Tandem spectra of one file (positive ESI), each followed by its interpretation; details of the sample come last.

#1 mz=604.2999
136.075:49 [C8H10NO+] 169.133:61 [C9H17N2O+] 197.129:69 [C10H17N2O2+] 227.103:84 [C10H15N2O4+] 233.128:75 [C13H17N2O2+] 261.123:100 [C14H17N2O3+] 326.171:90 360.191:34 489.234:49 [C24H33N4O7+] 604.300:22 [C29H42N5O9+ (precursor)]
Result: [M+H]+ of C29H41N5O9; probably beta-casochemotide-1, CC(C)C(NC(=O)C1CCCN1C(=O)C(N)Cc1ccc(O)cc1)C(=O)NC(CCC(=O)O)C(=O)N1CCCC1C(=O)O or a near isomer. Likely class: Polypeptides. (p = 0.74). It comes off at 173 s.
Ranked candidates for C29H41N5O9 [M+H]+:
  beta-casochemotide-1, CC(C)C(NC(=O)C1CCCN1C(=O)C(N)Cc1ccc(O)cc1)C(=O)NC(CCC(=O)O)C(=O)N1CCCC1C(=O)O: 0.74
  other: 0.26

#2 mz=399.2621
116.074:6 133.967:5 143.119:26 [C7H15N2O+] 155.083:7 [C7H11N2O2+] 156.060:6 183.149:25 [C10H19N2O+] 184.085:5 [C11H10N3+] 229.155:100 [C11H21N2O3+] 230.158:19 266.115:5
Result: Tentative composition C19H35N4O5+. (p = 0.58). It comes off at 173 s.
Ranked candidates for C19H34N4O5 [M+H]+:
  CCC(C)C(NC(=O)C1CCCN1C(=O)C(NC(=O)C(C)N)C(C)C)C(=O)O: 0.22
  CCC(C)C(NC(=O)C1CCCN1C(=O)C(NC(=O)CN)C(C)CC)C(=O)O (in silico): 0.03
  other: 0.75

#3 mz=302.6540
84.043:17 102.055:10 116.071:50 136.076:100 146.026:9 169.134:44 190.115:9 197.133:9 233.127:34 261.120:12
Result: Low-mass fragments fit 102.055 C4H8NO2+. It comes off at 174 s.

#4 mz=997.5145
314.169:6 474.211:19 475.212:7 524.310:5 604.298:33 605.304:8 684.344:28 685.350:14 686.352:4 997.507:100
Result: Tentative composition C46H69N12O13+. (p = 0.58). It comes off at 175 s.

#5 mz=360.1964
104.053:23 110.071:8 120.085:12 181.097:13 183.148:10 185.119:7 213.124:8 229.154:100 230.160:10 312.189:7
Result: Tentative composition C21H27FNO3+. A better scan would help confirm this. Much of the strong signal is not assigned to this ion. It comes off at 175 s.

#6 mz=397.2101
84.044:24 [C4H6NO+] 110.073:11 127.086:15 [C6H11N2O+] 141.067:18 [C6H9N2O2+] 143.115:15 169.061:14 [C7H9N2O3+] 183.074:27 183.149:21 [C10H19N2O+] 229.153:100 [C11H21N2O3+] 230.154:35 [C15H20NO+]
Result: Ion C18H29N4O6+, likely [M+H]+ of C18H28N4O6; structure open. A better scan would help confirm this. (p = 0.76). It comes off at 175 s.

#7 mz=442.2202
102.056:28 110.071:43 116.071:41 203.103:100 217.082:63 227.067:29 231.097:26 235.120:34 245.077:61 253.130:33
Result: Low-mass fragments fit 116.071 C5H10NO2+, 102.056 C4H8NO2+. It comes off at 176 s.

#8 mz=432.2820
87.043:9 [C4H7O2+] 89.059:98 [C4H9O2+ from *CCOCCO] 110.070:6 133.086:100 [C6H13O3+ from *CCOCCOCCO] 134.089:6 173.129:9 177.112:35 [C8H17O4+ from *CCOCCOCCOCCO] 197.126:4 239.149:5 [C10H23O6+ from *OCCOCCOCCOCCOCCO] 415.255:5 [C18H39O10+ (loss of NH3)]
Result: [M+NH4]+ of C18H38O10, probably Nonaethylene glycol, OCCOCCOCCOCCOCCOCCOCCOCCOCCO. Likely class: Organooxygen compounds. (p = 0.84). It comes off at 177 s.
Ranked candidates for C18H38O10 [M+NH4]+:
  Nonaethylene glycol, OCCOCCOCCOCCOCCOCCOCCOCCOCCO: 0.84
  other: 0.16

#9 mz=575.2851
127.087:65 [C6H11N2O+] 136.075:51 [C8H10NO+] 175.091:100 203.084:46 217.084:39 217.130:81 [C8H17N4O3+] 226.119:41 [C10H16N3O3+] 245.130:42 331.159:55 428.211:75
Result: Ion C27H39N6O8+, likely [M+H]+ of C27H38N6O8; structure open. (p = 0.86). It comes off at 178 s.
Ranked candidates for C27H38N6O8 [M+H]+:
  CC(NC(=O)CNC(=O)C1CCCN1C(=O)C1CCCN1C(=O)C(N)Cc1ccccc1)C(=O)NC(CO)C(=O)O (in silico): 0.14
  NC(=O)CCC(NC(=O)C1CCCN1C(=O)C1CCCN1C(=O)C(N)Cc1ccccc1)C(=O)NC(CO)C(=O)O: 0.07
  other: 0.79

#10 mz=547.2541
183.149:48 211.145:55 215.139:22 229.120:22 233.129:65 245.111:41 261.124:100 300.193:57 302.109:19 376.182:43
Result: Unassigned. It comes off at 178 s.

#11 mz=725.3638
192.087:9 217.118:13 230.114:33 [C9H16N3O4+] 244.130:12 [C10H18N3O4+] 314.172:100 315.174:19 428.214:18 722.312:13 723.323:16 725.364:12 [C33H53N6O12+ (precursor)]
Result: Tentative composition C33H53N6O12+. This ion alone may not settle the call. (p = 0.57). It comes off at 178 s.

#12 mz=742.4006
284.125:62 369.208:20 383.196:33 397.204:43 468.282:21 496.276:34 497.279:22 595.343:26 643.330:45 [C28H47N6O11+ (loss of C5H9NO)] 742.400:100 [C33H56N7O12+ (precursor)]
Result: [M+H]+ of C33H55N7O12; a weak lead is CCC(C)C(NC(=O)C(CCC(=O)O)NC(=O)CNC(=O)C1CCCN1C(=O)C(N)C(C)C)C(=O)NC(C(=O)NC(CCC(=O)O)C(=O)O)C(C)C or something close to it. (p = 0.60). It comes off at 179 s.
Ranked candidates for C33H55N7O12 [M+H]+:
  CCC(C)C(NC(=O)C(CCC(=O)O)NC(=O)CNC(=O)C1CCCN1C(=O)C(N)C(C)C)C(=O)NC(C(=O)NC(CCC(=O)O)C(=O)O)C(C)C: 0.60
  CC(C)CC(NC(=O)C(CCC(=O)O)NC(=O)CNC(=O)C1CCCN1C(=O)C(N)C(C)C)C(=O)NC(C(=O)NC(CCC(=O)O)C(=O)O)C(C)C (in silico): 0.03
  other: 0.37

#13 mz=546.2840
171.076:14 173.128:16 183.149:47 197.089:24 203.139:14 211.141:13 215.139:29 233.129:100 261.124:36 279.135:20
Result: Not annotated. It comes off at 179 s.

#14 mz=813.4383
211.145:22 [C11H19N2O2+] 217.118:44 294.181:18 [C15H24N3O3+] 312.192:83 318.166:41 528.303:100 529.305:24 597.324:59 598.325:17 813.433:20 [C36H61N8O13+ (precursor)]
Result: Ion C36H61N8O13+, likely [M+H]+ of C36H60N8O13; structure open. (p = 0.81). It comes off at 180 s.

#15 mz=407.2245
159.077:20 183.149:70 [C10H19N2O+] 187.073:32 199.109:13 211.144:44 215.138:27 217.119:100 294.180:11 312.191:29 321.184:11 [C17H25N2O4+ (loss of CH7N2NaO)]
Result: Tentative composition C18H32N4NaO5+. This ion alone may not settle the call. (p = 0.56). It comes off at 180 s.

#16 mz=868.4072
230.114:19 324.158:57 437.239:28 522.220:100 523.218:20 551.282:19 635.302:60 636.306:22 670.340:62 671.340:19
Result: Tentative composition C37H58N9O15+. (p = 0.79). It comes off at 180 s.

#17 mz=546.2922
136.075:12 [C8H10NO+] 143.119:12 [C7H15N2O+] 183.148:9 [C10H19N2O+] 215.140:10 [C10H19N2O3+] 233.128:100 [C13H17N2O2+] 234.129:22 [C17H16N+] 261.123:49 [C14H17N2O3+] 262.127:11 279.135:15 376.189:14
Result: [M+H]+ of C27H39N5O7; a weak lead is CC(N)C(=O)NC(C(=O)N1CCCC1C(=O)NC(Cc1ccc(O)cc1)C(=O)N1CCCC1C(=O)O)C(C)C or something close to it. Likely class: Polypeptides. (p = 0.61). It comes off at 180 s.
Ranked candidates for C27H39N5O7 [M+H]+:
  CC(N)C(=O)NC(C(=O)N1CCCC1C(=O)NC(Cc1ccc(O)cc1)C(=O)N1CCCC1C(=O)O)C(C)C: 0.61
  other: 0.39

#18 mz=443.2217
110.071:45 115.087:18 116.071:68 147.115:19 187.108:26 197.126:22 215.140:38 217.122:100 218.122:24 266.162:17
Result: Low-mass fragments fit 116.071 C5H10NO2+, 115.087 C5H11N2O+. It comes off at 181 s.

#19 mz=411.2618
84.044:13 [C4H6NO+] 110.071:24 [C5H8N3+] 128.075:12 136.074:13 153.103:100 [C8H13N2O+] 169.135:42 [C9H17N2O+] 181.100:23 [C14H13+] 197.127:28 [C10H17N2O2+] 215.143:30 [C15H19O+] 216.138:14 [C14H18NO+]
Result: Tentative composition C20H35N4O5+. A better scan would help confirm this. (p = 0.74). It comes off at 181 s.

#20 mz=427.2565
127.086:30 [C6H11N2O+] 128.107:88 [C7H14NO+] 129.107:18 139.122:51 [C8H15N2+] 155.083:48 [C7H11N2O2+] 157.133:16 [C8H17N2O+] 169.097:16 [C8H13N2O2+] 185.127:39 [C9H17N2O2+] 213.123:25 [C10H17N2O3+] 215.139:100 [C10H19N2O3+]
Result: Ion C20H35N4O6+, likely [M+H]+ of C20H34N4O6; structure open. A better scan would help confirm this. (p = 0.74). It comes off at 181 s.

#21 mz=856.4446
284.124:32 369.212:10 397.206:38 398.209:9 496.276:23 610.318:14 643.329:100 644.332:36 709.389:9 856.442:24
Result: Ion C37H62N9O14+, likely [M+H]+ of C37H61N9O14; structure open. Likely class: Carboxylic acids and derivatives. (p = 0.84). It comes off at 185 s.
Ranked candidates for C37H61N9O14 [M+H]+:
  CCC(C)C(NC(=O)C(CCC(=O)O)NC(=O)CNC(=O)C1CCCN1C(=O)C(NC(=O)C(N)CC(N)=O)C(C)C)C(=O)NC(C(=O)NC(CCC(=O)O)C(=O)O)C(C)C (in silico): 0.07
  CC(C)CC(NC(=O)C(CCC(=O)O)NC(=O)CNC(=O)C1CCCN1C(=O)C(NC(=O)C(N)CC(N)=O)C(C)C)C(=O)NC(C(=O)NC(CCC(=O)O)C(=O)O)C(C)C (in silico): 0.04
  other: 0.89

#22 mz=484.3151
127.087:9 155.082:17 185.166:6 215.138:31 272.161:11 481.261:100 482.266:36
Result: Ion C23H42N5O6+, likely [M+H]+ of C23H41N5O6; structure open. Much of the strong signal is not assigned to this ion. It comes off at 185 s.

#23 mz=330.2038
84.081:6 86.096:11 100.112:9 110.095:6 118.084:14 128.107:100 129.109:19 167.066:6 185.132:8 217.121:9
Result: Low-mass fragments fit 118.084 C5H12NO2+, 100.112 C6H14N+, 86.096 C5H12N+, 84.081 C5H10N+. It comes off at 186 s.

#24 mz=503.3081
89.059:60 [C4H9O2+ from *CCOCCO] 102.055:12 110.073:14 117.091:14 [C6H13O2+] 132.081:16 133.086:100 [C6H13O3+ from *CCOCCOCCO] 177.111:34 [C8H17O4+ from *CCOCCOCCOCCO] 209.091:12 229.154:27 245.129:12
Result: [M+H]+ of C22H46O12, probably undecaethylene glycol, OCCOCCOCCOCCOCCOCCOCCOCCOCCOCCOCCO. Likely class: Organooxygen compounds. (p = 0.85). It comes off at 189 s.
Ranked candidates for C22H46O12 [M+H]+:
  undecaethylene glycol, OCCOCCOCCOCCOCCOCCOCCOCCOCCOCCOCCO: 0.85
  other: 0.15

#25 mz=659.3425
217.133:16 [C13H17N2O+] 245.113:100 246.116:12 268.166:9 [C13H22N3O3+] 392.180:4 489.232:11 657.318:4
Result: [M+H]+ of C32H46N6O9; probably CC(NC(=O)C(N)C(C)C)C(=O)N1CCCC1C(=O)NC(Cc1ccccc1)C(=O)N1CCCC1C(=O)NC(CCC(=O)O)C(=O)O or a near isomer. Likely class: Carboxylic acids and derivatives. (p = 0.80). It comes off at 191 s.
Ranked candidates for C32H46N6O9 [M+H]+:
  CC(NC(=O)C(N)C(C)C)C(=O)N1CCCC1C(=O)NC(Cc1ccccc1)C(=O)N1CCCC1C(=O)NC(CCC(=O)O)C(=O)O: 0.80
  other: 0.20

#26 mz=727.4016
155.080:8 186.124:19 [C8H16N3O2+] 229.155:7 [C11H21N2O3+] 244.128:7 284.125:81 369.212:20 397.208:43 398.210:9 514.286:100 515.291:30
Result: Tentative composition C32H55N8O11+. (p = 0.88). It comes off at 191 s.

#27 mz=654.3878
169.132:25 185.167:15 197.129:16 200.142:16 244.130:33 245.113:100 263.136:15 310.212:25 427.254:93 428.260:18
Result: Tentative composition C31H53N6O9+. The selected precursor is its M+1 isotope peak. (p = 0.67). It comes off at 192 s.

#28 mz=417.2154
110.072:9 [C5H8N3+] 116.071:23 [C5H10NO2+] 120.080:50 [C8H10N+] 127.086:100 [C6H11N2O+] 128.091:12 155.081:70 [C7H11N2O2+] 156.081:12 [C11H10N+] 166.088:12 [C9H12NO2+] 191.080:9 [C10H11N2O2+] 217.137:17
Result: Ion C21H29N4O5+, likely [M+H]+ of C21H28N4O5; structure open. A better scan would help confirm this. (p = 0.83). It comes off at 194 s.
Ranked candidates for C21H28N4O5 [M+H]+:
  NCC(=O)N1CCCC1C(=O)NC(Cc1ccccc1)C(=O)N1CCCC1C(=O)O (in silico): 0.15
  other: 0.85

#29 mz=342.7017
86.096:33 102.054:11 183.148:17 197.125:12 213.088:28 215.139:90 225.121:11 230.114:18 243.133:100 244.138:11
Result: Low-mass fragments fit 102.054 C4H8NO2+, 86.096 C5H12N+. It comes off at 196 s.

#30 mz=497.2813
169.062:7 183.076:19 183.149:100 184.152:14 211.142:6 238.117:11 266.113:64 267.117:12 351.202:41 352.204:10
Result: Ion C23H38N5O7+, likely [M+H]+ of C23H37N5O7; structure open. Likely class: Polypeptides. The selected precursor is its M+1 isotope peak. (p = 0.89). It comes off at 196 s.

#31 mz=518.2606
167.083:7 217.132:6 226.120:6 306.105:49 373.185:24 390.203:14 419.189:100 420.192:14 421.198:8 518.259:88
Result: Ion C23H37N5NaO7+, likely [M+Na]+ of C23H37N5O7; structure open. (p = 0.81). It comes off at 197 s.

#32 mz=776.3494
203.101:100 214.116:13 215.140:12 [C10H19N2O3+] 217.118:17 230.113:40 366.168:20 383.195:15 411.187:75 412.190:19 428.224:12
Result: Ion C35H50N7O13+, likely [M+H]+ of C35H49N7O13; structure open. A better scan would help confirm this. (p = 0.86). It comes off at 197 s.

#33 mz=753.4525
184.106:11 212.104:86 [C9H14N3O3+] 229.156:100 [C11H21N2O3+] 230.152:13 244.129:83 314.209:12 343.197:11 440.251:68 441.255:17 527.250:10 [C22H35N6O9+]
Result: Ion C35H61N8O10+, likely [M+H]+ of C35H60N8O10; structure open. (p = 0.79). It comes off at 197 s.

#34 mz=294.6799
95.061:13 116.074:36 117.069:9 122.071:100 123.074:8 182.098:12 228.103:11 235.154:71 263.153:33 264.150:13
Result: Not annotated. It comes off at 198 s.

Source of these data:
Mass spectrometer: maXis
Run details: treatment: Glycocholic acid; setting: bioreactor; time: 12 h
Title: Bile Acid Bioreactor Samples
Repository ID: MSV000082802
